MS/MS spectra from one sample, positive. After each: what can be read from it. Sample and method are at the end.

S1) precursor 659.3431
strong (>30%): 227.099 [C5H15N4O6+] 344.182 491.258
medium (5-30%): 103.052 [C3H7N2O2+] 169.100 [C13H13+] 170.097 [C12H12N+] 172.039 [C10H6NO2+] 184.064 197.122 199.107 [C9H15N2O3+] 204.128 217.138 [C7H17N6O2+] 229.153 [C11H21N2O3+] 285.108 326.172 327.163 330.898 345.180 393.205 407.258 426.795 513.240
Interpretation: Ion C32H47N6O9+, likely [M+H]+ of C32H46N6O9; structure open. This scan alone may not settle the call. Retention 165 s.
Structure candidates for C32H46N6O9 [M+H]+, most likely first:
  CC(N)C(=O)N1CCCC1C(=O)NC(Cc1ccccc1)C(=O)N1CCCC1C(=O)NC(CCC(=O)O)C(=O)NC(C(=O)O)C(C)C (in silico) (0.19)
  other (0.81)

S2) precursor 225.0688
strong (>30%): 179.060 [C12H7N2+ (loss of CH2O2)]
medium (5-30%): 153.047 171.054 [C10H7N2O+ (loss of C3H2O)] 180.056 181.095 207.055 [C13H7N2O+ (loss of H2O)] 209.056 225.065 [C13H9N2O2+ (precursor)]
weak (<5%): 169.084 196.090
Interpretation: Tentatively phenazine-1-carboxylic acid, O=C(O)c1cccc2nc3ccccc3nc12 (C13H8N2O2, [M+H]+). Retention 173 s.
Structure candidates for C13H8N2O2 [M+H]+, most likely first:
  phenazine-1-carboxylic acid, O=C(O)c1cccc2nc3ccccc3nc12 (0.59)
  other (0.41)

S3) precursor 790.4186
strong (>30%): 229.154 [C11H21N2O3+] 383.227
medium (5-30%): 136.077 [C8H10NO+] 155.081 [C7H11N2O2+] 217.143 233.125 [C8H17N4O4+] 245.134 252.133 261.120 [C9H17N4O5+] 262.128 286.179 384.234 390.180 408.182 530.297 531.292 562.272 627.346 790.413 [C41H56N7O9+ (precursor)]
weak (<5%): 385.233 399.196 532.295
Interpretation: Likely CCC(C)C(NC(=O)C1CCCN1C(=O)CNC(=O)C1CCCN1C(=O)C(Cc1ccccc1)NC(=O)C1CCCN1C(=O)C(N)Cc1ccc(O)cc1)C(=O)O or a close isomer (C41H55N7O9, [M+H]+). Retention 175 s.
Structure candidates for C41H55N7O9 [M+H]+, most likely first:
  CCC(C)C(NC(=O)C1CCCN1C(=O)CNC(=O)C1CCCN1C(=O)C(Cc1ccccc1)NC(=O)C1CCCN1C(=O)C(N)Cc1ccc(O)cc1)C(=O)O (0.70)
  other (0.30)

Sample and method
Sample origin: Pseudomonas aeruginosa
Mass spectrometer: microTOF LC
Genotype: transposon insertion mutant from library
Extract: ethyl acetate/methanol
Strain: PA14
Study: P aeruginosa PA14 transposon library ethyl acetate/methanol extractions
Keywords: proteomics
